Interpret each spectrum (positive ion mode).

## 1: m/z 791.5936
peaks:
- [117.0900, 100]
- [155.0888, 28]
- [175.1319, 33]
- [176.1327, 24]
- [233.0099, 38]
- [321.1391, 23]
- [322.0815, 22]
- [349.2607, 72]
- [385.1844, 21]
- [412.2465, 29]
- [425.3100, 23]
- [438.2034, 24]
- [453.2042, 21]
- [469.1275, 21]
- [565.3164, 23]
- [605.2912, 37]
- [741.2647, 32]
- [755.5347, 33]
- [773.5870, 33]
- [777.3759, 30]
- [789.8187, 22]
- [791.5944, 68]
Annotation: Tentative composition C42H84N2O9P+. A better scan would help confirm this. tR 354 s.

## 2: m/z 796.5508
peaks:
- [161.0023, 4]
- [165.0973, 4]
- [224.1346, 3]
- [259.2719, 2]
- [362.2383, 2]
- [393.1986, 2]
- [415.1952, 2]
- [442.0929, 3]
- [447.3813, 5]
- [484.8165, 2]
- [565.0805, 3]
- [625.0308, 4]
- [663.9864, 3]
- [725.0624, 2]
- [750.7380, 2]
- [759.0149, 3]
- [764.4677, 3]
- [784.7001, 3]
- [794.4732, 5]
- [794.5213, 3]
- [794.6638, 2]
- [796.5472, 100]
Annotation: Tentative composition C42H80NNaO9P+. Another ion of the same compound would help confirm this. tR 355 s.

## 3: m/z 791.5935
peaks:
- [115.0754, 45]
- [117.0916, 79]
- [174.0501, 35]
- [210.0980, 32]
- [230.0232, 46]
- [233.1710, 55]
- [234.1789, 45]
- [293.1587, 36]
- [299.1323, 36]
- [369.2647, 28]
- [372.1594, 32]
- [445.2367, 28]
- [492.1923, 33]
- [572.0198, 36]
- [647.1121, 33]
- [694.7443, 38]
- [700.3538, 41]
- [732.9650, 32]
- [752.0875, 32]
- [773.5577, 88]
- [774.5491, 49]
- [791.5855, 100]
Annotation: Tentative composition C42H84N2O9P+. A better scan would help confirm this. tR 355 s.

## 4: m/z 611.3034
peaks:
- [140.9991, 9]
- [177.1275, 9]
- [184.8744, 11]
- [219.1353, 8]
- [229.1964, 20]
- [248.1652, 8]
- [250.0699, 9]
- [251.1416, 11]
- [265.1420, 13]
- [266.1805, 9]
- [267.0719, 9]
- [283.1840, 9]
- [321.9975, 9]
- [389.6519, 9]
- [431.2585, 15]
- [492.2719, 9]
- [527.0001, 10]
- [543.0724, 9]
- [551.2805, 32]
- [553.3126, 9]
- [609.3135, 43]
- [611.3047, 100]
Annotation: Tentative composition C29H48NaO12+. A better scan would help confirm this. tR 361 s.

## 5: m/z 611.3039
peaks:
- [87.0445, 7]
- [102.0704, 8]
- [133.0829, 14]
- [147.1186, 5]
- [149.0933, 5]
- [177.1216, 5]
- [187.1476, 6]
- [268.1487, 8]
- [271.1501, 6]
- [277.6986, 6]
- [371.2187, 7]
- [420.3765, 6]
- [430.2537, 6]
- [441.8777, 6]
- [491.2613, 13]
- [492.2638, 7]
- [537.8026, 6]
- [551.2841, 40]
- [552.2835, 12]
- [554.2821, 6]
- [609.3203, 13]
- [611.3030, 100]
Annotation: Fragment formulas: 371.2187 C21H32NaO4+, 271.1501 C12H24NaO5+, 187.1476 C14H19+, 87.0445 C4H7O2+. Tentative composition C29H48NaO12+. tR 362 s.

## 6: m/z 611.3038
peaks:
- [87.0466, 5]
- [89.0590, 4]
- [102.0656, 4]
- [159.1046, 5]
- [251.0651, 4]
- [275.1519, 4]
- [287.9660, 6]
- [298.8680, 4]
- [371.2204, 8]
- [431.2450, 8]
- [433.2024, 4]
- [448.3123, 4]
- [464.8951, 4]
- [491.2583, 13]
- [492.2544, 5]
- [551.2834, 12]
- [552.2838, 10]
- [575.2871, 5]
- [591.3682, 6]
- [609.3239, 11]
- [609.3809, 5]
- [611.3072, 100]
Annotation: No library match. Formula: undetermined. Neutral losses: C2H4O2 to 551.2834. Small ions: 102.0656 C3H8N3O+, 89.0590 C4H9O2+. tR 364 s.

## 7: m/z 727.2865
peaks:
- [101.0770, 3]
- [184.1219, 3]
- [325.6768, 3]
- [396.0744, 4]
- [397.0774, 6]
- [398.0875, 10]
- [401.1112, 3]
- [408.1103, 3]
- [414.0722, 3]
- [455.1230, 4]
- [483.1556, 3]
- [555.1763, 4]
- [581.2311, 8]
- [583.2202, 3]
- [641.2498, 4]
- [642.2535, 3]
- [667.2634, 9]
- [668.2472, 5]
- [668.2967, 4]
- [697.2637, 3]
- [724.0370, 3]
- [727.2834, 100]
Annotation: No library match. Ranked ion formulas (unconfirmed): C40H43N2O11+ (79% of fragment height). Neutral losses: C2H4O2 to 667.2634. tR 366 s.

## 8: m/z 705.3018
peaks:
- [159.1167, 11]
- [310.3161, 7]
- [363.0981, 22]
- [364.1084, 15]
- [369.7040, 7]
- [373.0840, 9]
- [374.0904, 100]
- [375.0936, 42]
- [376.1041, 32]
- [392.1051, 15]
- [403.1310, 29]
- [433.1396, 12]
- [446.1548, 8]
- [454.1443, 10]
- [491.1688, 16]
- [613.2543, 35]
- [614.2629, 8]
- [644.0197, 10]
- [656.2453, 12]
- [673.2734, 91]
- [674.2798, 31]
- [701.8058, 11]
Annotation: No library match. Ranked ion formulas (unconfirmed): C39H49N2O6S2+ (93% of fragment height). Neutral losses: CH4O to 673.2734. Small ions: 159.1167 C12H15+. tR 366 s.

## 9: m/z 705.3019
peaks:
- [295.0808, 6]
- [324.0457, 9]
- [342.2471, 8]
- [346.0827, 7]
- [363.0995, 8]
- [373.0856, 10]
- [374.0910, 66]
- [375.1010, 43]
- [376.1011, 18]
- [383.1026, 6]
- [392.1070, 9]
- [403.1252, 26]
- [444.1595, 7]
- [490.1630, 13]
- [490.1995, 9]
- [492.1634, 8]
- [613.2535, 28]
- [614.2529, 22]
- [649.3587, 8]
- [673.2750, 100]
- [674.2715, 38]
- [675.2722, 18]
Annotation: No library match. Formula: undetermined. Neutral losses: CH4O to 673.2750. tR 366 s.

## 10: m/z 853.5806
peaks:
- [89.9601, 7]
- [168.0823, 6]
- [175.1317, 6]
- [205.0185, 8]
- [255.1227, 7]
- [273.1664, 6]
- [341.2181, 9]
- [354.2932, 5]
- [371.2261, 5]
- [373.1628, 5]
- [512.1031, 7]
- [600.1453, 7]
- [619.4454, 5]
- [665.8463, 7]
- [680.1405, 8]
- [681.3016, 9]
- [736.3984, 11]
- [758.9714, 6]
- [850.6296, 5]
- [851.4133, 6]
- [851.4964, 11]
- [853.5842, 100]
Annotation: Tentative composition C42H86NaO15+. Another ion of the same compound would help confirm this. tR 367 s.

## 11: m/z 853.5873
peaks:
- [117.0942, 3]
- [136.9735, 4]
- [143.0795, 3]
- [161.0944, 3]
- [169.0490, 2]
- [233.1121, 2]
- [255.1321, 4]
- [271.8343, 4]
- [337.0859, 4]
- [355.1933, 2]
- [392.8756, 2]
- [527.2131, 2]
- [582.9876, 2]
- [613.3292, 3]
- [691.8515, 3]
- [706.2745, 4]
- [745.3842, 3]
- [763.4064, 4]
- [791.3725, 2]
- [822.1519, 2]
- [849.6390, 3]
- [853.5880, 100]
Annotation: Tentative composition C42H86NaO15+. Another ion of the same compound would help confirm this. tR 367 s.

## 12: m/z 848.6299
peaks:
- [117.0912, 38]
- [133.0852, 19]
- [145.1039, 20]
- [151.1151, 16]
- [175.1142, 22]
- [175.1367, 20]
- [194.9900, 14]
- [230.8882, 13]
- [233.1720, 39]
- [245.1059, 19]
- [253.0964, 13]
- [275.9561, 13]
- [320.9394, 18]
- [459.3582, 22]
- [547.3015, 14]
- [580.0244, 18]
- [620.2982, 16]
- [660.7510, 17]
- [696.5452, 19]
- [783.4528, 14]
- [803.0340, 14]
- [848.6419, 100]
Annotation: Tentative composition C42H90NO15+. A better scan would help confirm this. Some main peaks are unassigned, so the spectrum may be mixed. tR 368 s.

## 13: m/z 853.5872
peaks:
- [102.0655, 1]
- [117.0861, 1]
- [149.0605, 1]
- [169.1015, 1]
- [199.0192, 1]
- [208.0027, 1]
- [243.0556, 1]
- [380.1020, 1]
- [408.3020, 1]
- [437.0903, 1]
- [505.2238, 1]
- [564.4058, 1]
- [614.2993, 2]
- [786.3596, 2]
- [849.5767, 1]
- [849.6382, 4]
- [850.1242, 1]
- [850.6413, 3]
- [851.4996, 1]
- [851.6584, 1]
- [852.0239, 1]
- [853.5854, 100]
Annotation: Tentative composition C42H86NaO15+. Another ion of the same compound would help confirm this. tR 369 s.

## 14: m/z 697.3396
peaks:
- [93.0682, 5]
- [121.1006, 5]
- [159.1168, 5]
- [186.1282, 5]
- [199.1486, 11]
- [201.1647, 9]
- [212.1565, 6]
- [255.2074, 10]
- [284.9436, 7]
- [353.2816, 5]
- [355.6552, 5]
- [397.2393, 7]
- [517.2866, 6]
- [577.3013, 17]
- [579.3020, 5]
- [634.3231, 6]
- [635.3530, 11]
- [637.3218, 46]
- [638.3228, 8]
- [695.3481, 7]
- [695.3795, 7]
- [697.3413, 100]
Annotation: Tentative composition C33H54NaO14+. A better scan would help confirm this. tR 369 s.

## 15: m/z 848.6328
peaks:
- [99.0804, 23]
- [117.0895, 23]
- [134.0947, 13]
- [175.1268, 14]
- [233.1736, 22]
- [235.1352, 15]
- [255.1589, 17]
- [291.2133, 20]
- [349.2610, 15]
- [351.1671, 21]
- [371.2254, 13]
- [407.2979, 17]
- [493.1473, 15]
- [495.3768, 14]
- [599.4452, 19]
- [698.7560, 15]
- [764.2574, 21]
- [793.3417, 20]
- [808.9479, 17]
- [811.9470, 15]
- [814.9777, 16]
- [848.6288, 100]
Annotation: Tentative composition C42H90NO15+. A better scan would help confirm this. tR 370 s.

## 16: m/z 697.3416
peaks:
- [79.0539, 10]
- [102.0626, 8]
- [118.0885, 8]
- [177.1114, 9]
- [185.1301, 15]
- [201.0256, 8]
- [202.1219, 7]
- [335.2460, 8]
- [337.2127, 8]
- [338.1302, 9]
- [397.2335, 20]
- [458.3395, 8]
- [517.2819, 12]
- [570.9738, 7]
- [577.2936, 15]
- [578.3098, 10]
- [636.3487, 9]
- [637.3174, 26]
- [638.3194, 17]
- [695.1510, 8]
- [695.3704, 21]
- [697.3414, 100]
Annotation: Tentative composition C33H54NaO14+. A better scan would help confirm this. tR 370 s.

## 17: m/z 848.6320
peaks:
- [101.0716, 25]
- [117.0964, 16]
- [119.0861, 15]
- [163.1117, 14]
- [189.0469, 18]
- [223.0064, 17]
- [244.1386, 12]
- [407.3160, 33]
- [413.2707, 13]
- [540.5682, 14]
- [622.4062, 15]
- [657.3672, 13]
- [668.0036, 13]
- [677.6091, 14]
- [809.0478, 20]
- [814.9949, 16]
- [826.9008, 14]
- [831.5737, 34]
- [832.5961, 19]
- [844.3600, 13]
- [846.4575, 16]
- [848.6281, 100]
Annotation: Tentative composition C42H90NO15+. A better scan would help confirm this. tR 371 s.

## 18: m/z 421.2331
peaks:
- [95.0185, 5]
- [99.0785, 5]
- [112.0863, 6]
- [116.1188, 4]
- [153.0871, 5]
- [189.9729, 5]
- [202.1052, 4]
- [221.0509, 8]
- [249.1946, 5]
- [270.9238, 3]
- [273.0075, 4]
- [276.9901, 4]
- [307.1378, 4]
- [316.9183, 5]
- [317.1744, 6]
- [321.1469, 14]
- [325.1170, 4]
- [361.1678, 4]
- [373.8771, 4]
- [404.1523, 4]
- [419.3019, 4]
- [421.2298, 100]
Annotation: Tentative composition C18H39NaO7P+. tR 372 s.

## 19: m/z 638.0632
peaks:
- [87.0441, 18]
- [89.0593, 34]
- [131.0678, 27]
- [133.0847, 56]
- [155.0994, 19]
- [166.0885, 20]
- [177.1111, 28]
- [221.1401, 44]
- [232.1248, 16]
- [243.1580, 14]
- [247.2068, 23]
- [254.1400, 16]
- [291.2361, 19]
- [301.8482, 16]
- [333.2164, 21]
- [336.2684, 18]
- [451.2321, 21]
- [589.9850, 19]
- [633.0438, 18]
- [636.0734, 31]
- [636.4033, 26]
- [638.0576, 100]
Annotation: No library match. Formula: undetermined. Small ions: 89.0593 C4H9O2+, 87.0441 C4H7O2+. tR 374 s.

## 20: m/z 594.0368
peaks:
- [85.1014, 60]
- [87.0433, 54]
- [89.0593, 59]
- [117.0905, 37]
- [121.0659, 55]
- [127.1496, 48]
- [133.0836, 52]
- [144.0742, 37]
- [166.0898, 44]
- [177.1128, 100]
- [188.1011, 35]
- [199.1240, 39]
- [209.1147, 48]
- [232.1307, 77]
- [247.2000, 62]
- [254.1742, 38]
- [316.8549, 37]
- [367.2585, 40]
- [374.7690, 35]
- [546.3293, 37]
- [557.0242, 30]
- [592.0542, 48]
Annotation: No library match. Formula: undetermined. Small ions: 89.0593 C4H9O2+, 87.0433 C4H7O2+, 85.1014 C6H13+. tR 374 s.

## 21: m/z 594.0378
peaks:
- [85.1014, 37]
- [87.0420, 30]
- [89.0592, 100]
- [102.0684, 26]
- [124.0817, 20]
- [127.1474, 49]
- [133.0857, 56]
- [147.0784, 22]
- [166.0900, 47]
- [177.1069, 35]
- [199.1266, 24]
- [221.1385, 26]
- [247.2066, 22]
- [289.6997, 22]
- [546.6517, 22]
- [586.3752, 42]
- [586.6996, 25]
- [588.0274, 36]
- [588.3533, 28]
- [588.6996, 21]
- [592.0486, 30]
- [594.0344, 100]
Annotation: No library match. Formula: undetermined. Small ions: 133.0857 C6H13O3+, 127.1474 C9H19+, 89.0592 C4H9O2+. tR 375 s.

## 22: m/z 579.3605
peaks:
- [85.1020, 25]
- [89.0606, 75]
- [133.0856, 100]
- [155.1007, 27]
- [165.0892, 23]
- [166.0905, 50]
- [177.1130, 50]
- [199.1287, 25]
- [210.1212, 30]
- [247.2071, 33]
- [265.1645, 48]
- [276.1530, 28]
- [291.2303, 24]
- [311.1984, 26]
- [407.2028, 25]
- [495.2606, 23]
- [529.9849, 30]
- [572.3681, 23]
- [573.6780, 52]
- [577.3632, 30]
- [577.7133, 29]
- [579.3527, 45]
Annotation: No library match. Formula: undetermined. Small ions: 133.0856 C6H13O3+. tR 376 s.

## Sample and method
Source: Homo sapiens
Mass spectrometer: maXis
Study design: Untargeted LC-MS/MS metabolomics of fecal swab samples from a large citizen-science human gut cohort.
Clinical group: unhealthy (not otherwise specified)
Extract: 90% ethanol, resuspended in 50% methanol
Material: feces
Data set: AmericanGut3K dataset
